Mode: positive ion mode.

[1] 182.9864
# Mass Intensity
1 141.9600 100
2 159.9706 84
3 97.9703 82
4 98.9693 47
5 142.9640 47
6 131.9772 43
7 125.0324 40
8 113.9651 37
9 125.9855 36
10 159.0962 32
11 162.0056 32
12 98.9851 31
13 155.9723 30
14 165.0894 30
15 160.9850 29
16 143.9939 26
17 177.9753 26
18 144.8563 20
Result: Likely inorganic or metal-containing ion. A better scan would help confirm this. (p = 0.70). Eluted at 148 s.

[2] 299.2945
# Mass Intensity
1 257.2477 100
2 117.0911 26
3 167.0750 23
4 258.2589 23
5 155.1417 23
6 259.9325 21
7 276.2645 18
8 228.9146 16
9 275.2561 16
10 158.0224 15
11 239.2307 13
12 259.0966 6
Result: C19H39O2+; most likely C19H38O2 as [M+H]+. No structure assigned. Likely class: Fatty Acyls. (p = 0.81). Eluted at 148 s.
Annotated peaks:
- m/z 117.0911 C6H13O2+
- m/z 155.1417 C10H19O+
- m/z 257.2477 C16H33O2+ (C3H6 lost)
Possible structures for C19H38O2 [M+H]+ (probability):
- Isopropyl palmitate, CCCCCCCCCCCCCCCC(=O)OC(C)C 0.39
- 11-methyldodecyl hexanoate, CCCCCC(=O)OCCCCCCCCCCC(C)C 0.07
- Methyl stearate, CCCCCCCCCCCCCCCCCC(=O)OC 0.05
- tridecyl hexanoate, CCCCCCCCCCCCCOC(=O)CCCCC 0.05
- not listed 0.44

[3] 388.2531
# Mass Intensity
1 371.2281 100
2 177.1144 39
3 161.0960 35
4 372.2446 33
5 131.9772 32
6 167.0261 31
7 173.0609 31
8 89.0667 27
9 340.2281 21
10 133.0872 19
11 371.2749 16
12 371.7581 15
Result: Best ion formula, uncertain: C16H38NO9+. A better scan would help confirm this. (p = 0.72). Eluted at 151 s.
Annotated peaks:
- m/z 133.0872 C6H13O3+
- m/z 161.0960 C11H13O+
- m/z 173.0609 C11H9O2+
- m/z 371.2281 C16H35O9+ (NH3 lost)

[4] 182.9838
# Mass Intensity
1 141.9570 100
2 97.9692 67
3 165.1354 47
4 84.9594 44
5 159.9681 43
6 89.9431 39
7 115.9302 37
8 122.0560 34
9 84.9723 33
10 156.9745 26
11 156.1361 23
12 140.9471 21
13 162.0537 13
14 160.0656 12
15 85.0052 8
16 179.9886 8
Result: Likely inorganic or metal-containing ion. A better scan would help confirm this. (p = 0.72). Eluted at 152 s.

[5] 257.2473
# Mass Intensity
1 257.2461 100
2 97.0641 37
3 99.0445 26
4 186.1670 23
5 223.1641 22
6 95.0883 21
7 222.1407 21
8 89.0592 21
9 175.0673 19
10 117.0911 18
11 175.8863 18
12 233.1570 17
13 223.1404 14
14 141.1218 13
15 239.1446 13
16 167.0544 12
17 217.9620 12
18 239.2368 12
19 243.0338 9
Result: C16H33O2+; most likely C16H32O2 as [M+H]+. No structure assigned. Eluted at 155 s.

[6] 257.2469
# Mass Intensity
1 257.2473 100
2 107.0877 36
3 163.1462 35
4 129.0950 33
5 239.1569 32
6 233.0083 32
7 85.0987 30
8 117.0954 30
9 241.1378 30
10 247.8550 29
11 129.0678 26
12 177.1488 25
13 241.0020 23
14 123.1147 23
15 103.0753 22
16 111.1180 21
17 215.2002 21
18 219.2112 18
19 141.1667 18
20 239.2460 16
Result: Best ion formula, uncertain: C16H33O2+. A better scan would help confirm this. Some main peaks are unassigned, so the spectrum may be mixed. Eluted at 157 s.

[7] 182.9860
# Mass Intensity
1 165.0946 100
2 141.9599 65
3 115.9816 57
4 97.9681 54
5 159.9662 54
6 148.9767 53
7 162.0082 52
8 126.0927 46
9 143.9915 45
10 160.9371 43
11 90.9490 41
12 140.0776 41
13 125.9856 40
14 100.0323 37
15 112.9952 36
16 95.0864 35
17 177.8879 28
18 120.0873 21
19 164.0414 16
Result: Likely inorganic or metal-containing ion. A better scan would help confirm this. (p = 0.74). Eluted at 166 s.

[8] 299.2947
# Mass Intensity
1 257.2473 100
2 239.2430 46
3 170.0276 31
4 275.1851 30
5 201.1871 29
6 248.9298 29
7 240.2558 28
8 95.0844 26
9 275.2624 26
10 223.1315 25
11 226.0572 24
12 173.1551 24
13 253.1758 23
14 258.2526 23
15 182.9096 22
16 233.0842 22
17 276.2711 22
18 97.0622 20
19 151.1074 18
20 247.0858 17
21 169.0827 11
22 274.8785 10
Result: C19H39O2+; most likely C19H38O2 as [M+H]+. No structure assigned. Some main peaks are unassigned, so the spectrum may be mixed. Eluted at 167 s.

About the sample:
Source given for the study: Homo sapiens
Acquired on: maXis
Preparation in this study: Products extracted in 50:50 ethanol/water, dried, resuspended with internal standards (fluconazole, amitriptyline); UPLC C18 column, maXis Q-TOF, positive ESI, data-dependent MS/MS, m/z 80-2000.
Method: UPLC-Q-TOF maXis positive mode
Material: personal beauty product
Data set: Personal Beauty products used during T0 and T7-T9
